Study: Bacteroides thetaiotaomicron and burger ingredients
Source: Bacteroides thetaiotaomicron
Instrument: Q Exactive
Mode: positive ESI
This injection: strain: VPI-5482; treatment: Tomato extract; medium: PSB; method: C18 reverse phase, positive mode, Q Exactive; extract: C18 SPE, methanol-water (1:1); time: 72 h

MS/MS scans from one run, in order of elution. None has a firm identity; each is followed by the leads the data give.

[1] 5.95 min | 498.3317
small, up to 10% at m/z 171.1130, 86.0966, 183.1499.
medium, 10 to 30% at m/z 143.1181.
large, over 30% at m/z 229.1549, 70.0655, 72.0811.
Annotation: Tentatively CCC(C)C(N)C(=O)NC(C(=O)N1CCCC1C(=O)NC(C(=O)NC(C)C(=O)O)C(C)C)C(C)C or a related isomer (C24H43N5O6, [M+H]+). Class: Polypeptides.
Peaks: 229.1549 C11H21N2O3+; 183.1499 C10H19N2O+; 171.1130 C8H15N2O2+; 143.1181 C7H15N2O+; 86.0966 C5H12N+; 72.0811 C4H10N+; 70.0655 C4H8N+

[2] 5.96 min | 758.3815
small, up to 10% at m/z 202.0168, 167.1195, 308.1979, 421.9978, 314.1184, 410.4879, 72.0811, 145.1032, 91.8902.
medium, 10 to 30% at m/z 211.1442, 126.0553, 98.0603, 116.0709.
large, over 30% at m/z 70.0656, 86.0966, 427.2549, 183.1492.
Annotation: Low-mass fragments fit 126.0553 C6H8NO2+, 116.0709 C5H10NO2+, 98.0603 C5H8NO+, 86.0966 C5H12N+, 72.0811 C4H10N+, 70.0656 C4H8N+. Often a marker: 86.0966 (leucine or isoleucine immonium), 70.0656 (proline immonium); isomers are possible.

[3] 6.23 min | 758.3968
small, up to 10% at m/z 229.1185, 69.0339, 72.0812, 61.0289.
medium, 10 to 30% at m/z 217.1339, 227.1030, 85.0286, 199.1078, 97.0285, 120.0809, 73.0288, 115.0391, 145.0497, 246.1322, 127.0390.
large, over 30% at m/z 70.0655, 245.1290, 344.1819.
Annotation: Low-mass fragments fit 145.0497 C6H9O4+, 127.0390 C6H7O3+, 120.0809 C8H10N+, 115.0391 C5H7O3+, 97.0285 C5H5O2+, 85.0286 C4H5O2+, 73.0288 C3H5O2+, 72.0812 C4H10N+, 70.0655 C4H8N+, 69.0339 C4H5O+. Often a marker: 120.0809 (phenylalanine immonium), 70.0655 (proline immonium); isomers are possible.

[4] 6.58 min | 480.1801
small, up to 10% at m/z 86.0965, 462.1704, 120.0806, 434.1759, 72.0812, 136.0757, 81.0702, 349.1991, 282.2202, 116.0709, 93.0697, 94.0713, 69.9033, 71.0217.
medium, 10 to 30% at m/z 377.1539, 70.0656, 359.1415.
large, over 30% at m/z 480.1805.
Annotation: Ranked ion formulas (unconfirmed): C22H30N3O7S+ (score 0.70, explains 87%). The first would be C22H29N3O7S as [M+H]+. Under C22H30N3O7S+: fragment formulas: 462.1704 C22H28N3O6S+, 434.1759 C21H28N3O5S+, 377.1539 C19H25N2O4S+, 359.1415 C19H23N2O3S+, 136.0757 C8H10NO+, 120.0806 C8H10N+, 116.0709 C5H10NO2+, 93.0697 C7H9+, 86.0965 C5H12N+, 81.0702 C6H9+, 72.0812 C4H10N+, 70.0656 C4H8N+. Losses from the precursor: H2O to 462.1704, CH2O2 to 434.1759.

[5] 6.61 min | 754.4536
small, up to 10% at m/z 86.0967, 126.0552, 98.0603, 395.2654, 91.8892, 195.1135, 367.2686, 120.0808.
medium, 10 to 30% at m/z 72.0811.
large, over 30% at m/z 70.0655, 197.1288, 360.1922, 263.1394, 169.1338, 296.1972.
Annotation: C39H60N7O8+; most likely C39H59N7O8 as [M+H]+. No structure assigned.
Candidates for C39H59N7O8 [M+H]+, with the chance of each: CC(C)C(N)C(=O)N1CCCC1C(=O)NC(C(=O)NC(C(=O)N1CCCC1C(=O)N1CCCC1C(=O)NC(Cc1ccccc1)C(=O)O)C(C)C)C(C)C (in silico), p=0.12; other, p=0.88
Peaks: 367.2686 C18H39O7+; 296.1972 C15H26N3O3+; 263.1394 C14H19N2O3+; 197.1288 C10H17N2O2+; 195.1135 C10H15N2O2+; 169.1338 C9H17N2O+; 126.0552 C6H8NO2+; 120.0808 C8H10N+; 98.0603 C5H8NO+; 86.0967 C5H12N+; 72.0811 C4H10N+; 70.0655 C4H8N+

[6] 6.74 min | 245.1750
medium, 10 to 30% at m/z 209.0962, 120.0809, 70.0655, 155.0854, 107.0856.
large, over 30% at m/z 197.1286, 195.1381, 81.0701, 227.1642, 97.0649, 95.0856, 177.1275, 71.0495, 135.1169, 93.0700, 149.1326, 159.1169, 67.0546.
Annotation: Losses from the precursor: H2O to 227.1642. Low-mass fragments fit 120.0809 C8H10N+, 97.0649 C6H9O+, 95.0856 C7H11+, 81.0701 C6H9+, 71.0495 C4H7O+, 70.0655 C4H8N+, 67.0546 C5H7+. Often a marker: 120.0809 (phenylalanine immonium), 70.0655 (proline immonium); isomers are possible.

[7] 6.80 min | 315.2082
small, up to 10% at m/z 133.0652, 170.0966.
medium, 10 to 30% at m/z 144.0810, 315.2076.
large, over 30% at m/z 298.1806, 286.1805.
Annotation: C19H27N2O2+; most likely C19H26N2O2 as [M+H]+. No structure assigned.
Candidates for C19H26N2O2 [M+H]+, with the chance of each: O=C(O)CCCCCCCC1NCCc2c1[nH]c1ccccc21 (in silico), p=0.17; other, p=0.83
Peaks: 315.2076 C19H27N2O2+ (precursor); 298.1806 C19H24NO2+ (loss of NH3); 286.1805 C18H24NO2+ (loss of CH3N); 170.0966 C12H12N+ (loss of C7H15NO2); 144.0810 C10H10N+ (loss of C9H17NO2); 133.0652 C9H9O+ (loss of C10H18N2O)

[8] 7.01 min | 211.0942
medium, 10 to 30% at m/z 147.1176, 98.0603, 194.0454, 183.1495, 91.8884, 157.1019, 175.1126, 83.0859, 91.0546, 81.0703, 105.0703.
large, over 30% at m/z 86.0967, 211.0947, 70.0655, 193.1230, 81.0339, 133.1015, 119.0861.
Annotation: Low-mass fragments fit 83.0859 C6H11+, 81.0703 C6H9+, 70.0655 C4H8N+. Often a marker: 70.0655 (proline immonium); isomers are possible.

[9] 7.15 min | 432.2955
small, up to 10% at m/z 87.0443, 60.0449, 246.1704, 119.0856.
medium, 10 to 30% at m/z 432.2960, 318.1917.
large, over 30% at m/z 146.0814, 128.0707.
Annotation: Ion formula probably C22H42NO7+.
Peaks: 432.2960 C22H42NO7+ (precursor); 318.1917 C15H28NO6+ (loss of C7H14O); 246.1704 C12H24NO4+ (loss of C10H18O3); 146.0814 C6H12NO3+; 128.0707 C6H10NO2+; 119.0856 C9H11+; 87.0443 C4H7O2+; 60.0449 C2H6NO+

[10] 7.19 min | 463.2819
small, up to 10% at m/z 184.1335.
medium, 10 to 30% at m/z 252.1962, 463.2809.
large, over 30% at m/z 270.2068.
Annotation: Ranked ion formulas (unconfirmed): C25H39N2O6+ (score 0.19, explains 96%).

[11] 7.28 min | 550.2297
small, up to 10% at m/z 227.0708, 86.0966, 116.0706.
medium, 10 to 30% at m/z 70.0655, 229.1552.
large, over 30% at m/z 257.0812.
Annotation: Low-mass fragments fit 116.0706 C5H10NO2+, 86.0966 C5H12N+, 70.0655 C4H8N+. Often a marker: 70.0655 (proline immonium); isomers are possible.

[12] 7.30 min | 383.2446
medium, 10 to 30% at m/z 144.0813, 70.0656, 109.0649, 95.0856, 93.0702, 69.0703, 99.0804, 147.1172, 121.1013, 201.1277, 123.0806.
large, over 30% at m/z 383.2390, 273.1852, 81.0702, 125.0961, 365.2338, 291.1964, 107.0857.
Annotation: Ranked ion formulas (unconfirmed): C22H31N4O2+ (score 0.58, explains 94%). The first would be C22H30N4O2 as [M+H]+. Under C22H31N4O2+: fragment formulas: 365.2338 C22H29N4O+, 273.1852 C18H25O2+, 201.1277 C14H17O+, 147.1172 C11H15+, 144.0813 C10H10N+, 125.0961 C8H13O+, 123.0806 C8H11O+, 121.1013 C9H13+, 109.0649 C7H9O+, 107.0857 C8H11+, 99.0804 C6H11O+, 95.0856 C7H11+, 93.0702 C7H9+, 81.0702 C6H9+, 70.0656 C4H8N+, 69.0703 C5H9+. Losses from the precursor: H2O to 365.2338.

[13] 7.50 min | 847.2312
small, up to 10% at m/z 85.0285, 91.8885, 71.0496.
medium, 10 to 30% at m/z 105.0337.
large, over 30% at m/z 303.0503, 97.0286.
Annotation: Tentatively CC1OC(OCC2OC(Oc3c(-c4ccc(O)c(O)c4)oc4cc(O)cc(O)c4c3=O)C(OC3OCC(O)(COC(=O)c4ccccc4)C3O)C(O)C2O)C(O)C(O)C1O or a related isomer (C39H42O21, [M+H]+).
Candidates for C39H42O21 [M+H]+, with the chance of each: CC1OC(OCC2OC(Oc3c(-c4ccc(O)c(O)c4)oc4cc(O)cc(O)c4c3=O)C(OC3OCC(O)(COC(=O)c4ccccc4)C3O)C(O)C2O)C(O)C(O)C1O, p=0.42; other, p=0.58
Peaks: 303.0503 C15H11O7+; 105.0337 C7H5O+; 97.0286 C5H5O2+; 85.0285 C4H5O2+; 71.0496 C4H7O+

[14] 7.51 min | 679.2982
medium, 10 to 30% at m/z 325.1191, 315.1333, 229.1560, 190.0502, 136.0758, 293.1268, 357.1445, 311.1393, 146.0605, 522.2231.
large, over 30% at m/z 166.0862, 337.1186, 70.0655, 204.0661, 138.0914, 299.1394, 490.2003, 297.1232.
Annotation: Tentatively Hv-NCC-1, COC(=O)C1C(=O)c2c([nH]c(Cc3[nH]c(C=O)c(C)c3CCO)c2C)C1c1[nH]c(CC2NC(=O)C(C(O)CO)=C2C)c(C)c1CCC(=O)O (C35H42N4O10, [M+H]+).
Candidates for C35H42N4O10 [M+H]+, with the chance of each: Hv-NCC-1, COC(=O)C1C(=O)c2c([nH]c(Cc3[nH]c(C=O)c(C)c3CCO)c2C)C1c1[nH]c(CC2NC(=O)C(C(O)CO)=C2C)c(C)c1CCC(=O)O, p=0.53; other, p=0.47
Peaks: 522.2231 C28H32N3O7+ (loss of C7H11NO3); 490.2003 C32H28NO4+ (loss of C3H15N3O6); 357.1445 C19H21N2O5+; 337.1186 C19H17N2O4+; 325.1191 C18H17N2O4+; 315.1333 C17H19N2O4+; 311.1393 C18H19N2O3+; 299.1394 C17H19N2O3+; 297.1232 C17H17N2O3+; 293.1268 C15H19NO5+•; 204.0661 C11H10NO3+; 190.0502 C10H8NO3+; 166.0862 C9H12NO2+; 146.0605 C9H8NO+; 138.0914 C8H12NO+; 136.0758 C8H10NO+; 70.0655 C4H8N+

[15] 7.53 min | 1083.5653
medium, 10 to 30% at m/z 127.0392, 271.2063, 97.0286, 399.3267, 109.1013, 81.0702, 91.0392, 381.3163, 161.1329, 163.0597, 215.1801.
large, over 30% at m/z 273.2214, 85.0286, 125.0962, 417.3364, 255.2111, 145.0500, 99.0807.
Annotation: Tentatively CC(CCC1(O)OC2CC3C4CCC5CC(OC6OC(CO)C(OC7OC(CO)C(O)C(O)C7O)C(O)C6OC6OC(CO)C(O)C(O)C6O)CCC5(C)C4CCC3(C)C2C1C)COC1OC(CO)C(O)C(O)C1O or a related isomer (C51H86O24, [M+H]+).
Candidates for C51H86O24 [M+H]+, with the chance of each: CC(CCC1(O)OC2CC3C4CCC5CC(OC6OC(CO)C(OC7OC(CO)C(O)C(O)C7O)C(O)C6OC6OC(CO)C(O)C(O)C6O)CCC5(C)C4CCC3(C)C2C1C)COC1OC(CO)C(O)C(O)C1O, p=0.14; other, p=0.86
Peaks: 417.3364 C27H45O3+; 399.3267 C27H43O2+; 381.3163 C27H41O+; 273.2214 C19H29O+; 271.2063 C19H27O+; 255.2111 C19H27+; 215.1801 C16H23+; 163.0597 C6H11O5+; 161.1329 C12H17+; 145.0500 C6H9O4+; 127.0392 C6H7O3+; 125.0962 C8H13O+; 109.1013 C8H13+; 99.0807 C6H11O+; 97.0286 C5H5O2+; 91.0392 C3H7O3+; 85.0286 C4H5O2+; 81.0702 C6H9+

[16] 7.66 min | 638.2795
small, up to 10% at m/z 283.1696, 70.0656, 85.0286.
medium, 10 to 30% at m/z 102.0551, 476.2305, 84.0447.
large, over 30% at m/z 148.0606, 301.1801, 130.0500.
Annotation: C31H44NO13+; most likely C31H43NO13 as [M+H]+. No structure assigned.
Peaks: 301.1801 C19H25O3+; 283.1696 C19H23O2+; 148.0606 C5H10NO4+; 130.0500 C5H8NO3+; 102.0551 C4H8NO2+; 85.0286 C4H5O2+; 84.0447 C4H6NO+; 70.0656 C4H8N+

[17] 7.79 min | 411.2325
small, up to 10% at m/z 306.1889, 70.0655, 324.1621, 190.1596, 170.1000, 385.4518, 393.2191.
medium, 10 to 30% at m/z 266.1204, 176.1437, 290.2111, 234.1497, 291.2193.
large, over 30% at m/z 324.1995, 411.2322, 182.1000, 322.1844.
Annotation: Ranked ion formulas (unconfirmed): C21H35N2O4S+ (score 0.29, explains 84%). Low-mass fragments fit 70.0655 C4H8N+.

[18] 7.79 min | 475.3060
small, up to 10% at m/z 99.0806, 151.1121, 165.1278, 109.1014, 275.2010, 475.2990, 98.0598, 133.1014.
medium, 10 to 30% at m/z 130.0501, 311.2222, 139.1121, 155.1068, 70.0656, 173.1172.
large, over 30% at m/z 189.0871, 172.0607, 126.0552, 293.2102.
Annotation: Low-mass fragments fit 172.0607 C7H10NO4+, 165.1278 C11H17O+, 155.1068 C9H15O2+, 151.1121 C10H15O+, 139.1121 C9H15O+, 133.1014 C10H13+, 130.0501 C5H8NO3+, 126.0552 C6H8NO2+, 109.1014 C8H13+, 99.0806 C6H11O+, 70.0656 C4H8N+. Often a marker: 70.0656 (proline immonium); isomers are possible.

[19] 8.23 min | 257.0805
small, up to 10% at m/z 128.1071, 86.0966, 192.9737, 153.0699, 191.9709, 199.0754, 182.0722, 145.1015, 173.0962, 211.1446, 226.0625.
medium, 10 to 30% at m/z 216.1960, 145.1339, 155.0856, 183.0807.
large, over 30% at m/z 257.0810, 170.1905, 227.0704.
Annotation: Ion formula C15H13O4+; adduct and structure open. Possibly formed in the source.

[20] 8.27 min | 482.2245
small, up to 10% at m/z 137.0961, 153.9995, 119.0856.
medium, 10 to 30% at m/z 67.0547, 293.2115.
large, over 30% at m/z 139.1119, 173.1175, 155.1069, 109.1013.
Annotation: Ranked ion formulas (unconfirmed): C20H36NO12+ (score 0.65, explains 94%). The first would be C20H32O12 as [M+NH4]+. Under C20H36NO12+: assigned ions: 293.2115 C18H29O3+, 173.1175 C9H17O3+, 155.1069 C9H15O2+, 139.1119 C9H15O+, 137.0961 C9H13O+, 119.0856 C9H11+, 109.1013 C8H13+, 67.0547 C5H7+.

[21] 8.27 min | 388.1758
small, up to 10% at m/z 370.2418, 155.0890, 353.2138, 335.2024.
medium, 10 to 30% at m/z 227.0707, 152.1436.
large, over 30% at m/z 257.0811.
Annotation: C21H26NO6+; most likely C21H22O6 as [M+NH4]+. No structure assigned.
Peaks: 257.0811 C15H13O4+ (loss of C6H13NO2); 227.0707 C14H11O3+ (loss of C7H15NO3); 152.1436 C10H18N+

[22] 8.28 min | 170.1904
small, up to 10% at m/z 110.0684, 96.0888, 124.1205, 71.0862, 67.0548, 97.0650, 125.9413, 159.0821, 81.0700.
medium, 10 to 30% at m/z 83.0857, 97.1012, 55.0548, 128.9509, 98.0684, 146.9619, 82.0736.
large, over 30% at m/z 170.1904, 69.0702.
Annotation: Ion formula probably C11H24N+. This spectrum alone may not be enough to confirm it.
Peaks: 170.1904 C11H24N+ (precursor); 97.1012 C7H13+ (loss of C4H11N); 83.0857 C6H11+ (loss of C5H13N); 81.0700 C6H9+ (loss of C5H15N); 71.0862 C5H11+ (loss of C6H13N); 69.0702 C5H9+ (loss of C6H15N); 67.0548 C5H7+ (loss of C6H17N); 55.0548 C4H7+ (loss of C7H17N)

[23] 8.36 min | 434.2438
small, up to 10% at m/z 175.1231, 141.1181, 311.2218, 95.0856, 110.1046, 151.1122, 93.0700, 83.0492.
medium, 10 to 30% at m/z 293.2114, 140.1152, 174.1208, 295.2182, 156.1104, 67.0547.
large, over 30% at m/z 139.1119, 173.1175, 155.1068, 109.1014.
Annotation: Ranked ion formulas (unconfirmed): C26H32N3O3+ (score 0.52, explains 78%). The first would be C26H31N3O3 as [M+H]+. Under C26H32N3O3+: fragments: 295.2182 C20H27N2+, 173.1175 C9H17O3+, 155.1068 C9H15O2+, 151.1122 C10H15O+, 139.1119 C9H15O+, 109.1014 C8H13+, 95.0856 C7H11+, 93.0700 C7H9+, 83.0492 C5H7O+, 67.0547 C5H7+.

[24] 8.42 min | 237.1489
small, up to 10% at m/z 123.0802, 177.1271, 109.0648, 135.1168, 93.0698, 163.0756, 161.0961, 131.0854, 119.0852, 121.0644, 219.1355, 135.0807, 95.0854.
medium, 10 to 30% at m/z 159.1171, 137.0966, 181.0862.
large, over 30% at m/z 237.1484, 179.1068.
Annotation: Losses from the precursor: C4H8 to 181.0862, C2H4O2 to 177.1271. Low-mass fragments fit 159.1171 C12H15+, 137.0966 C9H13O+, 135.1168 C10H15+, 135.0807 C9H11O+, 131.0854 C10H11+, 119.0852 C9H11+, 109.0648 C7H9O+, 95.0854 C7H11+, 93.0698 C7H9+.

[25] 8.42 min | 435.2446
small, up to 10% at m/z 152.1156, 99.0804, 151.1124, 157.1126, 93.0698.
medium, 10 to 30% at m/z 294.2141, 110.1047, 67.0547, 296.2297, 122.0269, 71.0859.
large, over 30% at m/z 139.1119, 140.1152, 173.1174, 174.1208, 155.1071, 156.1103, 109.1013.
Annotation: Low-mass fragments fit 173.1174 C9H17O3+, 155.1071 C9H15O2+, 151.1124 C10H15O+, 139.1119 C9H15O+, 109.1013 C8H13+, 99.0804 C6H11O+, 93.0698 C7H9+, 71.0859 C5H11+, 67.0547 C5H7+.
